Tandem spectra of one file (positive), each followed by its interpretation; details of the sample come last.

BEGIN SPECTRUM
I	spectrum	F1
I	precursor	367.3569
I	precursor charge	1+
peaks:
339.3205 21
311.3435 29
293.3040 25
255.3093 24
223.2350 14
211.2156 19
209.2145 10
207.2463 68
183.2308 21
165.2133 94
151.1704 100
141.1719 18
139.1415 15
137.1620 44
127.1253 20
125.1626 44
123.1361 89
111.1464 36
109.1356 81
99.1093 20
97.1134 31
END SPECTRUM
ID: Tentative composition C24H47O2+. Much of the strong signal is not assigned to this ion. Retention time: 28.8 min.

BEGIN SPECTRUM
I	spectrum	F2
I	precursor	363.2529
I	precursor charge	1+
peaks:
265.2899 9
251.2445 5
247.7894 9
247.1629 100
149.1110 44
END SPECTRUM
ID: Tentative composition C22H35O4+. Much of the strong signal is not assigned to this ion. Retention time: 28.8 min.

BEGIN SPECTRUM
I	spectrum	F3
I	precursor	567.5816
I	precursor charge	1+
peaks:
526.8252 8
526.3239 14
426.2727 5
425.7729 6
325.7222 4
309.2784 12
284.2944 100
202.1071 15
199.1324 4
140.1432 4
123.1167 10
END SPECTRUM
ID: Possibly a dimer of the ion at 284.2944. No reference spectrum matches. Tentative formulas, best first: C36H75N2O2+ 0.27. By mass alone: 123.1167 C9H15+. Retention time: 29.2 min.

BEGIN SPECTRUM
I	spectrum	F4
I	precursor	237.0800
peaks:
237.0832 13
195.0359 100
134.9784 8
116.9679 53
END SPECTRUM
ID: Likely calcium adduct ion: CaC8H21O3S+. Retention time: 27.9 min.

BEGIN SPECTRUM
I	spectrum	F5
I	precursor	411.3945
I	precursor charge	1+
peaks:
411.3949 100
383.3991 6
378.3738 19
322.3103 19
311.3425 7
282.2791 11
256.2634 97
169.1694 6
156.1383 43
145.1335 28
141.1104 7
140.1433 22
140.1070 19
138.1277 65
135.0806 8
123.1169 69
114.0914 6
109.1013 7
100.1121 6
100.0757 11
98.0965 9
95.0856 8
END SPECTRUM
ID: Tentative composition C25H51N2O2+. Retention time: 29.6 min.
Peak formulas, by exact mass: 95.0856 = C7H11+ | 98.0965 = C6H12N+ | 100.0757 = C5H10NO+ | 100.1121 = C6H14N+ | 109.1013 = C8H13+ | 114.0914 = C6H12NO+ | 123.1169 = C9H15+ | 135.0806 = C9H11O+ | 138.1277 = C9H16N+ | 140.1070 = C8H14NO+ | 140.1433 = C9H18N+ | 145.1335 = C7H17N2O+ | 156.1383 = C9H18NO+ | 169.1694 = C10H21N2+ | 256.2634 = C16H34NO+ (C9H17NO lost) | 282.2791 = C18H36NO+ (C7H15NO lost) | 311.3425 = C20H43N2+ (C5H8O2 lost) | 322.3103 = C21H40NO+ (C4H11NO lost) | 383.3991 = C24H51N2O+ (CO lost) | 411.3949 = C25H51N2O2+ (precursor)
Structure candidates for C25H50N2O2 [M+H]+, most likely first: CCCCCCCCCCCCCCCC(=O)NC1CC(C)(C)N(O)C(C)(C)C1 0.15 | CCCCCCCCCCCC(=O)N(CCCC)C1CC(C)(C)N(O)C(C)(C)C1 0.05 | none of these 0.80

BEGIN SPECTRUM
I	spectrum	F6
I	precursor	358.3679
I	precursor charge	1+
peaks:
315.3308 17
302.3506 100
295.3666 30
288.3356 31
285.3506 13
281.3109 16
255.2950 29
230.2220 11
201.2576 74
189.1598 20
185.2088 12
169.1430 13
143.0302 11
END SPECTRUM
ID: Tentative composition C22H48NO2+. Much of the strong signal is not assigned to this ion. Retention time: 28.9 min.

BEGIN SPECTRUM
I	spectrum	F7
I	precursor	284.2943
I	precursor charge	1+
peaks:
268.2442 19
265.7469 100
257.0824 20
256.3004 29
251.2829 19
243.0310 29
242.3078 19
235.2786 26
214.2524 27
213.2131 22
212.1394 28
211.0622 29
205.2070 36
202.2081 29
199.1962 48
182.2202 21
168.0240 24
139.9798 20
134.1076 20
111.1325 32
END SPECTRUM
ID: The ion is C18H38NO+. Much of the strong signal is not assigned to this ion. Retention time: 28.5 min.

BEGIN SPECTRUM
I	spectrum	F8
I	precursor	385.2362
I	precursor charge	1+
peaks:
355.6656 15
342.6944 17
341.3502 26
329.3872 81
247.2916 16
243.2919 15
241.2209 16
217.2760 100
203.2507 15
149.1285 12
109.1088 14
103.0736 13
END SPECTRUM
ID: Tentative composition C22H34NaO4+. Another ion of the same compound would help confirm this. Retention time: 28.7 min.

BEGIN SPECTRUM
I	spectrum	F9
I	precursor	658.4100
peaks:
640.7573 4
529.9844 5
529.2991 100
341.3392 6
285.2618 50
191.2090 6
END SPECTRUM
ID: Tentative composition C41H56NO6+. A better scan would help confirm this. Retention time: 29.6 min.

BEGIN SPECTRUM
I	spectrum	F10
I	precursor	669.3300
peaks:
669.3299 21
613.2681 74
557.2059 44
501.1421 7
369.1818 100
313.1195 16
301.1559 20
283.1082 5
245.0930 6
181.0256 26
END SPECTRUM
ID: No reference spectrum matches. Tentative formulas, best first: C41H46N2NaO5+ 0.15. Neutral losses: C4H8 to 613.2681. Retention time: 28.3 min.

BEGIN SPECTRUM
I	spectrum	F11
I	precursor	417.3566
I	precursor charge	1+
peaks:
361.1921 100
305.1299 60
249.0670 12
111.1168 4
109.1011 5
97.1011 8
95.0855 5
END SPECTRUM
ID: Tentative composition C24H49O5+. Much of the strong signal is not assigned to this ion. Retention time: 28.4 min.

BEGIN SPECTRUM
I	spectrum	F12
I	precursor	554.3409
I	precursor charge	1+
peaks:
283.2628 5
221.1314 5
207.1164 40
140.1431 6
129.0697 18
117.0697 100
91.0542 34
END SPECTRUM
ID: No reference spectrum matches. Tentative formulas, best first: C26H53NO9P+ 0.10. By mass alone: 140.1431 C9H18N+, 129.0697 C10H9+, 117.0697 C9H9+, 91.0542 C7H7+. Often a marker: 91.0542 (benzyl or tropylium); isomers are possible. Retention time: 28.3 min.

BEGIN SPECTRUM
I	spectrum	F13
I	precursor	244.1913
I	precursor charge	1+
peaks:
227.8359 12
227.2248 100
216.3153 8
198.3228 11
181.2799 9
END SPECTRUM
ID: Tentative composition C13H26NO3+. Much of the strong signal is not assigned to this ion. Retention time: 29.3 min.

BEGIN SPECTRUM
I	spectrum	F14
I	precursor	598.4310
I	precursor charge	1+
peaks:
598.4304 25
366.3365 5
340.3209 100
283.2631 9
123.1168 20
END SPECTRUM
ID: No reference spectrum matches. Tentative formulas, best first: C33H60NO8+ 0.52. Assuming C33H60NO8+: main product ions: 366.3365 C23H44NO2+, 340.3209 C21H42NO2+, 283.2631 C18H35O2+, 123.1168 C9H15+. Retention time: 29.5 min.

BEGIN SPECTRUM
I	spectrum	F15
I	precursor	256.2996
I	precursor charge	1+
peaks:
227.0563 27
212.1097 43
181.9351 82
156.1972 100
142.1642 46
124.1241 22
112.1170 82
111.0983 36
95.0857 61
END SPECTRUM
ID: Tentative composition C17H38N+. A better scan would help confirm this. Much of the strong signal is not assigned to this ion. Retention time: 28.5 min.

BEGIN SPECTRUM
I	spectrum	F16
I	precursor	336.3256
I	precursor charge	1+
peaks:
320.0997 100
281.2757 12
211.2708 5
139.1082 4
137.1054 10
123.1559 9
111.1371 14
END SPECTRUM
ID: Tentative composition C22H42NO+. A better scan would help confirm this. Much of the strong signal is not assigned to this ion. Retention time: 28.3 min.

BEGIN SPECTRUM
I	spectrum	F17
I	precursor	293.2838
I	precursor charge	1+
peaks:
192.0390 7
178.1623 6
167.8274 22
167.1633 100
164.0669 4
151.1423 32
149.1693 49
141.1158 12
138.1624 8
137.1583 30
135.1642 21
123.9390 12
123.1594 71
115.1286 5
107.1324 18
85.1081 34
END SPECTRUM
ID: Tentative composition C20H37O+. A better scan would help confirm this. Much of the strong signal is not assigned to this ion. Retention time: 29.0 min.

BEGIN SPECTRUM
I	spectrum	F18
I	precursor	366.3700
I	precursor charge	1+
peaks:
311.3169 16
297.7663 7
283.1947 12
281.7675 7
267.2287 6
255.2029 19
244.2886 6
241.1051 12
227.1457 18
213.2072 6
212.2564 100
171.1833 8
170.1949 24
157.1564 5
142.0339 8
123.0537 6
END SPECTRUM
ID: The ion is C24H48NO+. A better scan would help confirm this. Much of the strong signal is not assigned to this ion. Retention time: 29.6 min.

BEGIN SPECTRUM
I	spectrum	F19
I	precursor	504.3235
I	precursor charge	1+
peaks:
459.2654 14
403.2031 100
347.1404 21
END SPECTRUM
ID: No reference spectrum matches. Tentative formulas, best first: C29H47NO4P+ 0.13. Neutral losses: C2H7N to 459.2654. Retention time: 28.1 min.

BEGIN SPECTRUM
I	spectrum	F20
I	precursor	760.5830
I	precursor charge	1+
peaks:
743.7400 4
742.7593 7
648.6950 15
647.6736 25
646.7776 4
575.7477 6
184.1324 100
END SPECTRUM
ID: Ion C42H83NO8P+, likely [M+H]+ of C42H82NO8P; structure open. Class: Glycerophospholipids. Retention time: 29.2 min.
Peak formulas, by exact mass: 184.1324 = C10H18NO2+

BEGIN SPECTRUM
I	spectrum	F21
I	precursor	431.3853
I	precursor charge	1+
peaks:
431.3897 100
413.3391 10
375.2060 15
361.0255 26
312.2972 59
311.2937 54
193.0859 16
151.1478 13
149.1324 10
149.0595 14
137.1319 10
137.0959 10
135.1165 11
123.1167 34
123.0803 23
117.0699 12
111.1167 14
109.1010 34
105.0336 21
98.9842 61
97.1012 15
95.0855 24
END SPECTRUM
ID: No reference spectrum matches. No formula scored well. By mass alone: 151.1478 C11H19+, 149.1324 C11H17+, 137.1319 C10H17+, 135.1165 C10H15+, 123.1167 C9H15+, 117.0699 C9H9+, 111.1167 C8H15+, 109.1010 C8H13+, 97.1012 C7H13+, 95.0855 C7H11+. Retention time: 29.3 min.

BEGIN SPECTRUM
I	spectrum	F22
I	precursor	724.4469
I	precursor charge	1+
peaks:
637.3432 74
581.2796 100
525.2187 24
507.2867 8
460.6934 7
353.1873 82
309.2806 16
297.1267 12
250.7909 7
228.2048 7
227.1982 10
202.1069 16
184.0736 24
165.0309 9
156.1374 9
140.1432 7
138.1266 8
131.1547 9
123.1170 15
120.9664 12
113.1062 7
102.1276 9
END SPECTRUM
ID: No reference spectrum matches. No formula scored well. By mass alone: 140.1432 C9H18N+, 131.1547 C7H19N2+, 123.1170 C9H15+, 113.1062 C6H13N2+, 102.1276 C6H16N+. Retention time: 28.2 min.

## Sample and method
Source: Homo sapiens
MS platform: LTQ Orbitrap Velos
Study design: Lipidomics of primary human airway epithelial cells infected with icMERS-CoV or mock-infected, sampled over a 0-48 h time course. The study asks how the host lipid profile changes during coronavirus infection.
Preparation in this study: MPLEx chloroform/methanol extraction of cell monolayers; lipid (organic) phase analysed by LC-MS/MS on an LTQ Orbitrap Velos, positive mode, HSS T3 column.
Sample: material: primary human airway epithelial cells; time: 48 h; method: lipidomics LC-MS/MS positive mode, HSS T3 column, LTQ Orbitrap Velos; treatment: mock infection
Title: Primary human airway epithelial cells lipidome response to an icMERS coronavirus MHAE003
